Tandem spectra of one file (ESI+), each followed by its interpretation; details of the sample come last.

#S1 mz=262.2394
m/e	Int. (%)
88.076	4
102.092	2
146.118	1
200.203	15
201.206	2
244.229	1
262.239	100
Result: [M+H]+ of C14H31NO3; best candidate, uncertain: 2-[2-(2-hydroxyethoxy)ethyl-octylamino]ethanol, CCCCCCCCN(CCO)CCOCCO. Likely class: Organonitrogen compounds. Confidence 0.59. tR 2.7 min.
Candidates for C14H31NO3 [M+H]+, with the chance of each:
- 2-[2-(2-hydroxyethoxy)ethyl-octylamino]ethanol, CCCCCCCCN(CCO)CCOCCO: 59%
- not listed: 41%
Fragment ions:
- 88.076 C4H10NO+
- 102.092 C5H12NO+
- 146.118 C7H16NO2+
- 200.203 C12H26NO+
- 244.229 C14H30NO2+
- 262.239 precursor

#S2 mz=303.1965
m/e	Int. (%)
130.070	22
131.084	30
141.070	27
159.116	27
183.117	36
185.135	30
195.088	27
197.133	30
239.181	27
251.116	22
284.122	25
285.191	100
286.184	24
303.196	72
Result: Ion formula C19H27O3+; adduct and structure open. Much of the strong signal is not assigned to this ion. tR 2.7 min.

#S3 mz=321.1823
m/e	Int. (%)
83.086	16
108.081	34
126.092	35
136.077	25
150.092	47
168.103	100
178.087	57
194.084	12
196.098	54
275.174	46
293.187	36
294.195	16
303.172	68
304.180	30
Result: C17H25N2O4+; most likely C17H24N2O4 as [M+H]+. No structure assigned. Confidence 0.89. tR 2.7 min.
Fragment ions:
- 83.086 C6H11+
- 108.081 C7H10N+
- 126.092 C7H12NO+
- 136.077 C8H10NO+
- 150.092 C9H12NO+
- 168.103 C9H14NO2+
- 178.087 C10H12NO2+
- 194.084 C10H12NO3+
- 196.098 C10H14NO3+
- 293.187 C16H25N2O3+
- 303.172 C17H23N2O3+

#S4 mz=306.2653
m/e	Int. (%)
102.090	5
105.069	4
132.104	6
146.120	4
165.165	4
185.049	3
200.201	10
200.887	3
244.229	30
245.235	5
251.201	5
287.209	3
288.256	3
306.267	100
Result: Best ion formula, uncertain: C16H36NO4+. Confidence 0.53. tR 2.8 min.
Candidates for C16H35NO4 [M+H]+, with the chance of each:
- OCCCCCCCCCCN(CCO)CCOCCO (in silico): 5%
- 2-[2-[2-(2-hydroxyethoxy)ethyl-octylamino]ethoxy]ethanol, CCCCCCCCN(CCOCCO)CCOCCO: 4%
- CC(O)CCCCCCCCN(CCO)CCOCCO (in silico): 3%
- CCCCCC(O)CCCCN(CCO)CCOCCO (in silico): 3%
- not listed: 85%
Fragment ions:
- 102.090 C5H12NO+
- 132.104 C6H14NO2+
- 146.120 C7H16NO2+
- 165.165 C12H21+
- 200.201 C12H26NO+
- 244.229 C14H30NO2+
- 288.256 C16H34NO3+
- 306.267 precursor

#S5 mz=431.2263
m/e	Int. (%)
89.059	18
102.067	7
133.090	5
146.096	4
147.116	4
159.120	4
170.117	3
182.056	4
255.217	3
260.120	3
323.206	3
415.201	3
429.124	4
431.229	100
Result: By mass alone: 89.059 C4H9O2+. Possible markers: 89.059 (polyethylene glycol unit). No formula scored well. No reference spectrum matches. tR 2.8 min.

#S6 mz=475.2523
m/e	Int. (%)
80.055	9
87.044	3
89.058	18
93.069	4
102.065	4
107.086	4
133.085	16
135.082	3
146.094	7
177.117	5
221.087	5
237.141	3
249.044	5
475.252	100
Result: Best ion formula, uncertain: C21H40NaO10+. This ion alone may not settle the call. tR 2.8 min.

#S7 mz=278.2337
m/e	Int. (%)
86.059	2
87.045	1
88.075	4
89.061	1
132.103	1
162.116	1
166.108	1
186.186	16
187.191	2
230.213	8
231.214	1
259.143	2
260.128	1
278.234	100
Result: C14H32NO4+; most likely C14H31NO4 as [M+H]+. No structure assigned. Likely class: Organonitrogen compounds. Confidence 0.89. tR 2.8 min.
Candidates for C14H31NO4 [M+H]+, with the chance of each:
- CCCCCCCC[N+]([O-])(CCO)CCOCCO (in silico): 18%
- 3-[2,3-dihydroxypropyl(octyl)amino]propane-1,2-diol, CCCCCCCCN(CC(O)CO)CC(O)CO: 4%
- not listed: 78%
Fragment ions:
- 86.059 C4H8NO+
- 87.045 C4H7O2+
- 88.075 C4H10NO+
- 132.103 C6H14NO2+
- 166.108 C6H16NO4+
- 186.186 C11H24NO+
- 230.213 C13H28NO2+
- 278.234 precursor

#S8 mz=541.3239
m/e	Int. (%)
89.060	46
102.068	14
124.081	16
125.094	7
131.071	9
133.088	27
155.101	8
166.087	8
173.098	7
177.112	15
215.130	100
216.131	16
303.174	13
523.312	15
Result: C25H49O12+; most likely C25H48O12 as [M+H]+. No structure assigned. This scan alone may not settle the call. Confidence 0.90. tR 2.8 min.
Candidates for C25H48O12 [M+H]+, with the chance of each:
- O=C(O)CCCCCCCC(=O)OCCOCCOCCOCCOCCOCCOCCOCCO (in silico): 15%
- not listed: 85%
Fragment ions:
- 89.060 C4H9O2+
- 131.071 C6H11O3+
- 133.088 C6H13O3+
- 173.098 C12H13O+
- 177.112 C8H17O4+
- 215.130 C11H19O4+
- 523.312 C25H47O11+

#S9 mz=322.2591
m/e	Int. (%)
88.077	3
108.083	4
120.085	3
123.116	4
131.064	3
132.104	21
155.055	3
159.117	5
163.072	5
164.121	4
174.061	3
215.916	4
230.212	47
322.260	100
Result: By mass alone: 108.083 C7H10N+, 88.077 C4H10NO+. Formula candidates: C16H36NO5+, score 0.31. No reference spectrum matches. tR 2.8 min.

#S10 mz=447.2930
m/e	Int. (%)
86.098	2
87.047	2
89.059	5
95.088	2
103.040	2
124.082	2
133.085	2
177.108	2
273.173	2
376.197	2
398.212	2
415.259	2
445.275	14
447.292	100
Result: By mass alone: 103.040 C4H7O3+, 89.059 C4H9O2+, 86.098 C5H12N+. Possible markers: 89.059 (polyethylene glycol unit). No formula scored well. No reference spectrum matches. tR 2.8 min.

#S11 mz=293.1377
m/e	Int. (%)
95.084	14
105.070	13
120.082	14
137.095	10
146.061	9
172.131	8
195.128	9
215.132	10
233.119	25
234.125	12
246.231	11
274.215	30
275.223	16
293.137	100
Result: Neutral losses: C2H4O2 to 233.119. By mass alone: 120.082 C8H10N+. Possible markers: 120.082 (phenylalanine immonium). No formula scored well. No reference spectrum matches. tR 2.9 min.

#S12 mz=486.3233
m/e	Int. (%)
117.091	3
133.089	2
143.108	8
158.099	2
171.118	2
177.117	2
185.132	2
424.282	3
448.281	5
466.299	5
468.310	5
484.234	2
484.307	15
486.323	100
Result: Formula candidates: C22H49NO8P+, score 0.18. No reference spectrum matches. tR 3.0 min.

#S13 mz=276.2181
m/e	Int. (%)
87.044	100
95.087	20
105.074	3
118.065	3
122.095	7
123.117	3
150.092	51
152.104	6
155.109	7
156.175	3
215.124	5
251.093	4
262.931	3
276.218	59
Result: Best ion formula, uncertain: C14H30NO4+. This scan alone may not settle the call. Confidence 0.87. tR 3.0 min.
Fragment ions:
- 87.044 C4H7O2+
- 95.087 C7H11+
- 150.092 C9H12NO+
- 276.218 precursor

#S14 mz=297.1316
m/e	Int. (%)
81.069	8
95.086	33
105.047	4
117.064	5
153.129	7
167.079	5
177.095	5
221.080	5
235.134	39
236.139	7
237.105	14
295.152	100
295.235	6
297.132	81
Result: Ion formula C13H22NaO6+; adduct and structure open. This scan alone may not settle the call. tR 3.0 min.

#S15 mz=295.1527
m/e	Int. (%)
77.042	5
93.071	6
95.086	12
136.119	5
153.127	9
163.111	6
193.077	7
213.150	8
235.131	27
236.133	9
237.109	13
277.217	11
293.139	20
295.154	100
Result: Neutral losses: C2H4O2 to 235.131, C5H8O4 to 163.111. By mass alone: 93.071 C7H9+. No formula scored well. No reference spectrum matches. tR 3.0 min.

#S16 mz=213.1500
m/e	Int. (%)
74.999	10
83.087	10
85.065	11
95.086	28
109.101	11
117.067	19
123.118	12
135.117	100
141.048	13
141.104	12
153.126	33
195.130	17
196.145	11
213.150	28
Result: Best ion formula, uncertain: C12H21O3+. Confidence 0.90. tR 3.0 min.
Fragment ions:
- 83.087 C6H11+
- 85.065 C5H9O+
- 95.086 C7H11+
- 109.101 C8H13+
- 123.118 C9H15+
- 135.117 C10H15+
- 213.150 precursor

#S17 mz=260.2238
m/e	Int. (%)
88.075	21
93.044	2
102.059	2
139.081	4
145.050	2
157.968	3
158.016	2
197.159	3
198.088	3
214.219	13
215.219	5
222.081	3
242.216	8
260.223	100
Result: C14H30NO3+; most likely C14H29NO3 as [M+H]+. No structure assigned. tR 3.0 min.

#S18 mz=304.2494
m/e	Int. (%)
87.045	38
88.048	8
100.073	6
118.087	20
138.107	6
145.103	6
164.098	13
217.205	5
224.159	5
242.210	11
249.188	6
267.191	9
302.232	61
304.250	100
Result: By mass alone: 118.087 C5H12NO2+, 87.045 C4H7O2+. Formula candidates: C16H34NO4+, score 0.21. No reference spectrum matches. tR 3.0 min.

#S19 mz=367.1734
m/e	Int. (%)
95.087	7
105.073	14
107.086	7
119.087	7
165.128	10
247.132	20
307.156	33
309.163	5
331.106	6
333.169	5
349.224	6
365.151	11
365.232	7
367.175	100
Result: Ion formula C17H28NaO7+; adduct and structure open. This scan alone may not settle the call. Confidence 0.94. tR 3.0 min.
Fragment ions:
- 95.087 C7H11+
- 107.086 C8H11+
- 119.087 C9H11+
- 165.128 C11H17O+
- 367.175 precursor

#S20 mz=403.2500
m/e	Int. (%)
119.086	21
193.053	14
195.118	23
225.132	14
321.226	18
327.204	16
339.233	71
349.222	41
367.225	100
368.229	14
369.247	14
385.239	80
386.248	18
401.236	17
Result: Ion formula C24H35O5+; adduct and structure open. tR 3.0 min.

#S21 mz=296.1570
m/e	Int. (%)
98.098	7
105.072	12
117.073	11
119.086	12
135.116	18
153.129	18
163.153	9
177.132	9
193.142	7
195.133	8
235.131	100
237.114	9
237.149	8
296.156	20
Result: By mass alone: 153.129 C10H17O+, 98.098 C6H12N+. No formula scored well. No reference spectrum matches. tR 3.0 min.

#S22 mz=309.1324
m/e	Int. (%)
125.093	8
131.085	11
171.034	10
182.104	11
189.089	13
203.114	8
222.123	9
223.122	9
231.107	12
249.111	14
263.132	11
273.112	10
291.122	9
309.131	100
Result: Best ion formula, uncertain: C14H22NaO6+. This scan alone may not settle the call. tR 3.1 min.

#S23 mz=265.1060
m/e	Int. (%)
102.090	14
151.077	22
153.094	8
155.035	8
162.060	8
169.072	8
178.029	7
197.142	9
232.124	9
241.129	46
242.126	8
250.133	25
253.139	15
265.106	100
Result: No formula scored well. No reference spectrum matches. tR 3.1 min.

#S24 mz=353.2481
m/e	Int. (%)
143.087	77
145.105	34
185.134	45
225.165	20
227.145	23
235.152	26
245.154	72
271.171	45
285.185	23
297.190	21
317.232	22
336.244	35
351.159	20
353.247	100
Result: Ion formula C24H33O2+; adduct and structure open. Likely class: Steroids and steroid derivatives. This scan alone may not settle the call. Confidence 0.98. tR 3.1 min.
Fragment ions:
- 143.087 C11H11+
- 185.134 C14H17+
- 225.165 C17H21+
- 227.145 C16H19O+
- 245.154 C16H21O2+
- 271.171 C18H23O2+
- 285.185 C19H25O2+
- 353.247 precursor

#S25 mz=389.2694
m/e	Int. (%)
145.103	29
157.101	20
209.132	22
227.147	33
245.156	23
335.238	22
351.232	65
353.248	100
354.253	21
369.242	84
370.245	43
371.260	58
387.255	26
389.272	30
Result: Ion formula C24H37O4+; adduct and structure open. tR 3.1 min.

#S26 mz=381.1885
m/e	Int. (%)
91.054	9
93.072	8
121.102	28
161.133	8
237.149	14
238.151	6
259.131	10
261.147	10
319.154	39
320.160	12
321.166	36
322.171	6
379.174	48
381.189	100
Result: C18H30NaO7+; most likely C18H30O7 as [M+Na]+. No structure assigned. Confidence 0.95. tR 3.1 min.
Candidates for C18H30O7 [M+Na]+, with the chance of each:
- 2-[6-(2,4-diacetyloxybutyl)-3-methyloxan-2-yl]ethyl acetate, CC(=O)OCCC(CC1CCC(C)C(CCOC(C)=O)O1)OC(C)=O: 15%
- not listed: 85%
Fragment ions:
- 91.054 C7H7+
- 121.102 C9H13+
- 161.133 C12H17+
- 259.131 C14H20NaO3+
- 261.147 C14H22NaO3+
- 381.189 precursor

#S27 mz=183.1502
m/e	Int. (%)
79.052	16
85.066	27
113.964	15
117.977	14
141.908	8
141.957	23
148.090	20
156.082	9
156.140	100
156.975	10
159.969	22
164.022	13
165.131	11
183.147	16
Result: Ion formula C10H19N2O+; adduct and structure open. This scan alone may not settle the call. tR 3.1 min.

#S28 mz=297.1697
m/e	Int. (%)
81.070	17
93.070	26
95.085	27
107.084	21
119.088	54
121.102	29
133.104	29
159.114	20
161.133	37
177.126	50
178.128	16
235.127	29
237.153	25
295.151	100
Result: By mass alone: 121.102 C9H13+. No formula scored well. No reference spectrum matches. tR 3.1 min.

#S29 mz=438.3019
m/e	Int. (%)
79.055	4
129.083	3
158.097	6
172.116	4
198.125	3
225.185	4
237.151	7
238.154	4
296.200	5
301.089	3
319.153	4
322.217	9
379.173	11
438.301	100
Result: By mass alone: 79.055 C6H7+. No formula scored well. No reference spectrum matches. tR 3.1 min.

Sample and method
Species: Homo sapiens
MS platform: maXis
Study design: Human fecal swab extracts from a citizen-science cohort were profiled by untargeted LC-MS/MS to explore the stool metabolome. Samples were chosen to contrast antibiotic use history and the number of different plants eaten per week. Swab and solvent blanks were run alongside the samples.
Extract: 90% ethanol
Material: feces (swab extract)
Title: AMG 500 09202016
MassIVE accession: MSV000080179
